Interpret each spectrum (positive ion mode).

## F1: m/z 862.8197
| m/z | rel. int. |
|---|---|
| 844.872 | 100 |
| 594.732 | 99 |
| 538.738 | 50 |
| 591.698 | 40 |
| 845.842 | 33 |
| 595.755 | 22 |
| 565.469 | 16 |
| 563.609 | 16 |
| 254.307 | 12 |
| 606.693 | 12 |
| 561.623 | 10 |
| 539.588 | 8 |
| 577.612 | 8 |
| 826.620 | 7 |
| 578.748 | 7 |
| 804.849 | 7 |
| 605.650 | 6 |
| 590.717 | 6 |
Tentative composition C55H108NO5+. This scan alone may not settle the call. Retention time: 29.5 min.

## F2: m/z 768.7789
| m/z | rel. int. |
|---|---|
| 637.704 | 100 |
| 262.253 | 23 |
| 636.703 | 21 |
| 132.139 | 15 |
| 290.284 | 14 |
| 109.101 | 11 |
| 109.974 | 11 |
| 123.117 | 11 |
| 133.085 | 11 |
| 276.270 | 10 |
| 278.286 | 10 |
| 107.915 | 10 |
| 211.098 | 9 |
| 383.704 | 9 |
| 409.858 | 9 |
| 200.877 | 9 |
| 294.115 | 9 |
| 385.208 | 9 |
Tentative composition C49H102NO4+. This ion alone may not settle the call. Retention time: 29.7 min.

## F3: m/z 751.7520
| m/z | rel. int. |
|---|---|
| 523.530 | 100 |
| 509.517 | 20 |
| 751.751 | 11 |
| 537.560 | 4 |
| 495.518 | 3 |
Tentative composition C49H99O4+. This scan alone may not settle the call. Much of the strong signal is not assigned to this ion. Retention time: 29.7 min.

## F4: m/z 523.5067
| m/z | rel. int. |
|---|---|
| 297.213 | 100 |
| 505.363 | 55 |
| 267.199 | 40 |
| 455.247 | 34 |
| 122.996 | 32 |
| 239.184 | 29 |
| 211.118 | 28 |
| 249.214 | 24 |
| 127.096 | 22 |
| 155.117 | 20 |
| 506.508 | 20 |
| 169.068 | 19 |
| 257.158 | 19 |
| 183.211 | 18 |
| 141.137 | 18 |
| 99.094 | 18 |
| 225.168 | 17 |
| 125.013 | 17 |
Tentative composition C34H67O3+. This scan alone may not settle the call. Retention time: 29.6 min.

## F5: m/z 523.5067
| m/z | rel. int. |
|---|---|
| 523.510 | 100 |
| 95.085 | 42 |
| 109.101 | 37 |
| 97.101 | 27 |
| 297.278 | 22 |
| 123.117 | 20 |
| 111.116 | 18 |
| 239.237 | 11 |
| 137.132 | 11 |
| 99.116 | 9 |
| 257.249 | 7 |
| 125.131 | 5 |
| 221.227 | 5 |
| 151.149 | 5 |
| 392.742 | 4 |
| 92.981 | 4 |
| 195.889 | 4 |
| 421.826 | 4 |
Ranked ion formulas (unconfirmed): C34H67O3+ 0.79. If right, neutral C34H66O3, [M+H]+. If C34H67O3+: assigned ions: 297.278 C19H37O2+, 239.237 C16H31O+, 137.132 C10H17+, 125.131 C9H17+, 123.117 C9H15+, 111.116 C8H15+, 109.101 C8H13+, 99.116 C7H15+, 97.101 C7H13+, 95.085 C7H11+. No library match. Retention time: 29.6 min.

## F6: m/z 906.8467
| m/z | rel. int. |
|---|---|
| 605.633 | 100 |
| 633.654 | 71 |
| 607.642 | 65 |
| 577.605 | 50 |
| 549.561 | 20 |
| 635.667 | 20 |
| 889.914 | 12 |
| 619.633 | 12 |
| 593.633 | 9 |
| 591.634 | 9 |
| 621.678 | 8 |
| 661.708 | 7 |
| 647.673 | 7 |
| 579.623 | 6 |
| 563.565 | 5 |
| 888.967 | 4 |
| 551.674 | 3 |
The ion is C57H112NO6+. This scan alone may not settle the call. Retention time: 29.7 min.

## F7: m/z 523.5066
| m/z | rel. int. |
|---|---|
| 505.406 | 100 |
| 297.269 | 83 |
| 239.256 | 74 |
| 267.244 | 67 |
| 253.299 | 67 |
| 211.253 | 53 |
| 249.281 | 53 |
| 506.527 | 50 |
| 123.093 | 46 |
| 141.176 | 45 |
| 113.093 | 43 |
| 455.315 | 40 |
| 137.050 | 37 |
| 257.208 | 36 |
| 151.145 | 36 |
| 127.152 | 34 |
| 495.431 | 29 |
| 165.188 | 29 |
Tentative composition C34H67O3+. This scan alone may not settle the call. Much of the strong signal is not assigned to this ion. Retention time: 29.8 min.

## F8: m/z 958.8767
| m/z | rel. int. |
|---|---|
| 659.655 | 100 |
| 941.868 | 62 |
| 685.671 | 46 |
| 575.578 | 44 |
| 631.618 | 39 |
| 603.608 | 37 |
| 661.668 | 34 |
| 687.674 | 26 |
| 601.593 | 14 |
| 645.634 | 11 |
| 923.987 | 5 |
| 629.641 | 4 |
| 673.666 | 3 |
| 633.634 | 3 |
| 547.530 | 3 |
Tentative composition C61H116NO6+. Retention time: 29.7 min.

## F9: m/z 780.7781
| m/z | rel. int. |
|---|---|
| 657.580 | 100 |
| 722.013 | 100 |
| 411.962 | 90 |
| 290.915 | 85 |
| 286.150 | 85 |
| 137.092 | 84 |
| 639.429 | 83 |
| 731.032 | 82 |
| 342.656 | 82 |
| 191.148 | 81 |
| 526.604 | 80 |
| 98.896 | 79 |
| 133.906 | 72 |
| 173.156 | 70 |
Tentative composition C50H102NO4+. This scan alone may not settle the call. Retention time: 29.6 min.

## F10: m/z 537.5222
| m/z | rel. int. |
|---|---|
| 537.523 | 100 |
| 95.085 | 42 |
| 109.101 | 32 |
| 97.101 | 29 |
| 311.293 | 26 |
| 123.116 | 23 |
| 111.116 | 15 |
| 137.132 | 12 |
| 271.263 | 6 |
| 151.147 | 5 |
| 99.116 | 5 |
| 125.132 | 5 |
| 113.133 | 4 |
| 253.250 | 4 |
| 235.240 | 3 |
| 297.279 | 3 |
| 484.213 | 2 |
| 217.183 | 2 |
Ranked ion formulas (unconfirmed): C35H69O3+ 0.86. If right, neutral C35H68O3, [M+H]+. If C35H69O3+: fragment formulas: 311.293 C20H39O2+, 297.279 C19H37O2+, 271.263 C17H35O2+, 235.240 C17H31+, 151.147 C11H19+, 137.132 C10H17+, 125.132 C9H17+, 123.116 C9H15+, 113.133 C8H17+, 111.116 C8H15+, 109.101 C8H13+, 99.116 C7H15+, 97.101 C7H13+, 95.085 C7H11+. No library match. Retention time: 29.7 min.

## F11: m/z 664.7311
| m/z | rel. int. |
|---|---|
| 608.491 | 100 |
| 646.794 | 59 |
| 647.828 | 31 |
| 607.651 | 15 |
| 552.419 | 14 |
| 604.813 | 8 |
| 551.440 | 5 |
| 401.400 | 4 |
Likely inorganic or metal-containing ion. This scan alone may not settle the call. Retention time: 29.8 min.

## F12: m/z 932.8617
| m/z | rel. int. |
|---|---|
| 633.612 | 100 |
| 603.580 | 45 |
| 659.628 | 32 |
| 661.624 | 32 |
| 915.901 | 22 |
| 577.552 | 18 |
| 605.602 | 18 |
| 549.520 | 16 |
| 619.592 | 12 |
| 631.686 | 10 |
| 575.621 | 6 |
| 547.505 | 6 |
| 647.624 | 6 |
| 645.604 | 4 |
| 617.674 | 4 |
Tentative composition C59H114NO6+. Retention time: 29.6 min.

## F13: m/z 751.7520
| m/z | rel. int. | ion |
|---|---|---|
| 523.508 | 100 | C34H67O3+ |
| 123.116 | 53 | C9H15+ |
| 95.085 | 52 | C7H11+ |
| 109.101 | 49 | C8H13+ |
| 135.116 | 40 | C10H15+ |
| 542.251 | 38 |  |
| 539.665 | 37 |  |
| 149.133 | 35 | C11H17+ |
| 327.093 | 32 |  |
| 280.889 | 32 |  |
| 474.887 | 32 |  |
| 93.062 | 31 |  |
| 269.839 | 30 |  |
| 356.129 | 30 |  |
| 233.188 | 29 | C16H25O+ |
| 443.511 | 27 |  |
Tentative composition C49H99O4+. Retention time: 29.7 min.

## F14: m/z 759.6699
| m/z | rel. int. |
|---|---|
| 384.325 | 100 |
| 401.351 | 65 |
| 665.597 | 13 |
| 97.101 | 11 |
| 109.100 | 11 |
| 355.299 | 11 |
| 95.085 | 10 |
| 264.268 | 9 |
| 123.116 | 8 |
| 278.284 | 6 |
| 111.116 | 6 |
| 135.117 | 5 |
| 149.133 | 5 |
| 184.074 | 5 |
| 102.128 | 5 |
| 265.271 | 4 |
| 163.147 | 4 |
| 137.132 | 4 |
Fragments with one fitting formula: 135.117 C10H15+, 123.116 C9H15+, 111.116 C8H15+, 109.100 C8H13+, 97.101 C7H13+, 95.085 C7H11+. No confident formula. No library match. Retention time: 29.6 min.

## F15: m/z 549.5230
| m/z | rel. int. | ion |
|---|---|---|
| 97.101 | 100 | C7H13+ |
| 357.205 | 59 |  |
| 95.085 | 58 | C7H11+ |
| 111.116 | 42 | C8H15+ |
| 109.101 | 40 | C8H13+ |
| 135.117 | 26 | C10H15+ |
| 121.101 | 24 | C9H13+ |
| 123.116 | 22 | C9H15+ |
| 291.159 | 16 |  |
| 149.132 | 15 | C11H17+ |
| 341.211 | 12 |  |
| 265.252 | 12 | C18H33O+ |
| 239.236 | 11 | C16H31O+ |
| 107.085 | 10 | C8H11+ |
| 125.132 | 9 | C9H17+ |
| 323.292 | 9 | C21H39O2+ |
| 137.132 | 8 | C10H17+ |
| 163.148 | 8 | C12H19+ |
Tentative composition C36H69O3+. Retention time: 29.7 min.

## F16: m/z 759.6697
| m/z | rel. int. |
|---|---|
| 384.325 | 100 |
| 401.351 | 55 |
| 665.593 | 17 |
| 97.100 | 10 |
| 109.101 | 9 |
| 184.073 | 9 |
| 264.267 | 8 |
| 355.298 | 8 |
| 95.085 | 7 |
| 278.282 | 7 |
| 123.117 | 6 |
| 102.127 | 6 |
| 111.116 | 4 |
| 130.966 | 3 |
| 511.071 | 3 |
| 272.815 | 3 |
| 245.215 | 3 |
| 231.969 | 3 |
Fragments with one fitting formula: 123.117 C9H15+, 109.101 C8H13+, 102.127 C6H16N+, 97.100 C7H13+, 95.085 C7H11+. No confident formula. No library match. Retention time: 29.8 min.

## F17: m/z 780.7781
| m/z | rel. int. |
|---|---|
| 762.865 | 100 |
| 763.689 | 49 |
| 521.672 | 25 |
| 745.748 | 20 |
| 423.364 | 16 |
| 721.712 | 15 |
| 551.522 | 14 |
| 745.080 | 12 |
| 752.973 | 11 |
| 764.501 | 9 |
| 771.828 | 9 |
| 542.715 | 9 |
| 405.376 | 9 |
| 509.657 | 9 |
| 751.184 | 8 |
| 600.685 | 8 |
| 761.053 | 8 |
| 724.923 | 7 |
Tentative composition C50H102NO4+. This scan alone may not settle the call. Retention time: 29.6 min.

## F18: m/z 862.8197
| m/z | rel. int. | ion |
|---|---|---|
| 594.654 | 100 | C40H84NO+ |
| 538.590 | 48 | C36H76NO+ |
| 430.438 | 14 | C30H56N+ |
| 606.651 | 12 | C41H84NO+ |
| 97.100 | 11 | C7H13+ |
| 444.455 | 11 | C31H58N+ |
| 111.116 | 7 | C8H15+ |
| 550.588 | 7 | C37H76NO+ |
| 566.627 | 7 |  |
| 844.948 | 6 |  |
| 590.663 | 6 |  |
| 827.093 | 5 |  |
| 844.675 | 5 |  |
| 95.087 | 5 |  |
| 623.944 | 5 |  |
| 132.863 | 4 |  |
| 146.966 | 4 |  |
| 610.387 | 4 |  |
Tentative composition C55H108NO5+. Retention time: 29.5 min.

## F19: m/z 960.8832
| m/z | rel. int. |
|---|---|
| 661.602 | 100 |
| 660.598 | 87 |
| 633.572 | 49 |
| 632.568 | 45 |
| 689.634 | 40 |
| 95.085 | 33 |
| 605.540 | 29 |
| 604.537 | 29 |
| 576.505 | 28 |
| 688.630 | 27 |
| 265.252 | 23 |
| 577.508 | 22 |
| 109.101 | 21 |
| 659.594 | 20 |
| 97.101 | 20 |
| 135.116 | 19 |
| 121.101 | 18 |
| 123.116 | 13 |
Tentative composition C61H116NO6+. What was isolated is the M+2 isotope of that ion. Retention time: 29.6 min.

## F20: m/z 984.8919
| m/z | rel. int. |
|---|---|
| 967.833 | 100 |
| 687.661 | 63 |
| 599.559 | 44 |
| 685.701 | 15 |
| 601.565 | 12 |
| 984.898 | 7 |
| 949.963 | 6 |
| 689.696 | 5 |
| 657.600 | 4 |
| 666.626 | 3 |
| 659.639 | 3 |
Tentative composition C63H118NO6+. Retention time: 29.8 min.

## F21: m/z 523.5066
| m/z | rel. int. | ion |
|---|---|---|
| 523.509 | 100 | C34H67O3+ (precursor) |
| 95.085 | 21 | C7H11+ |
| 109.101 | 18 | C8H13+ |
| 97.101 | 15 | C7H13+ |
| 297.277 | 11 | C19H37O2+ |
| 123.116 | 11 | C9H15+ |
| 239.237 | 11 | C16H31O+ |
| 111.116 | 9 | C8H15+ |
| 137.132 | 6 | C10H17+ |
| 257.246 | 5 | C16H33O2+ |
| 99.116 | 4 | C7H15+ |
| 221.226 | 4 | C16H29+ |
| 151.147 | 3 | C11H19+ |
| 113.131 | 3 | C8H17+ |
| 127.148 | 3 | C9H19+ |
| 510.399 | 3 |  |
| 165.163 | 3 | C12H21+ |
| 465.069 | 3 |  |
Tentative composition C34H67O3+. This scan alone may not settle the call. Retention time: 29.7 min.

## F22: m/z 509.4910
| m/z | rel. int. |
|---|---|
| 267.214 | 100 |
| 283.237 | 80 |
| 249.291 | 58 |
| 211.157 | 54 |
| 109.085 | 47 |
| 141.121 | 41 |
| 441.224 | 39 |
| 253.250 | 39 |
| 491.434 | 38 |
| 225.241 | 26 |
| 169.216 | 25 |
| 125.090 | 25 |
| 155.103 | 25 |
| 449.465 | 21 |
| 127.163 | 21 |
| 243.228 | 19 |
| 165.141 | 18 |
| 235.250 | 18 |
Tentative composition C33H65O3+. This scan alone may not settle the call. Much of the strong signal is not assigned to this ion. Retention time: 29.5 min.

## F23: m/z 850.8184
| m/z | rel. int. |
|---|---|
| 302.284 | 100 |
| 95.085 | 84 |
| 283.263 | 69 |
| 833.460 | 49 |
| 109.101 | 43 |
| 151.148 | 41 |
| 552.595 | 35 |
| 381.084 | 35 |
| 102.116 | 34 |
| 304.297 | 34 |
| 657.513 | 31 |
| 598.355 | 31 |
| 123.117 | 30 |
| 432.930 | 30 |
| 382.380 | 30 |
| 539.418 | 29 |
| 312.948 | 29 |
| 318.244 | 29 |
Tentative composition C54H108NO5+. Retention time: 29.6 min.

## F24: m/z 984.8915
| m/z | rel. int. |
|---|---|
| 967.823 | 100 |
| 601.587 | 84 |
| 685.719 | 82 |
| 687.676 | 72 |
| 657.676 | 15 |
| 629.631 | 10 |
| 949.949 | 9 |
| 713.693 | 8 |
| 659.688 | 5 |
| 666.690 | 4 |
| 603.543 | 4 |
Tentative composition C63H118NO6+. Retention time: 29.6 min.

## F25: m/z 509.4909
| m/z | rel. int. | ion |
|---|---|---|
| 509.491 | 100 | C33H65O3+ (precursor) |
| 95.085 | 20 | C7H11+ |
| 97.101 | 17 | C7H13+ |
| 111.116 | 17 | C8H15+ |
| 109.101 | 15 | C8H13+ |
| 283.262 | 14 | C18H35O2+ |
| 123.116 | 14 | C9H15+ |
| 243.231 | 9 | C15H31O2+ |
| 137.132 | 8 | C10H17+ |
| 99.116 | 7 | C7H15+ |
| 113.132 | 6 | C8H17+ |
| 151.148 | 5 | C11H19+ |
| 125.132 | 5 | C9H17+ |
| 225.220 | 4 | C15H29O+ |
| 127.148 | 4 | C9H19+ |
| 207.210 | 4 | C15H27+ |
| 141.163 | 3 | C10H21+ |
| 155.178 | 2 | C11H23+ |
Tentative composition C33H65O3+. Retention time: 29.7 min.

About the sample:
Source given for the study: soil microbial community
MS platform: LTQ Orbitrap Velos Pro
Treatment: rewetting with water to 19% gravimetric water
Time: 90 min after wet-up
Material: arid grassland soil
Method: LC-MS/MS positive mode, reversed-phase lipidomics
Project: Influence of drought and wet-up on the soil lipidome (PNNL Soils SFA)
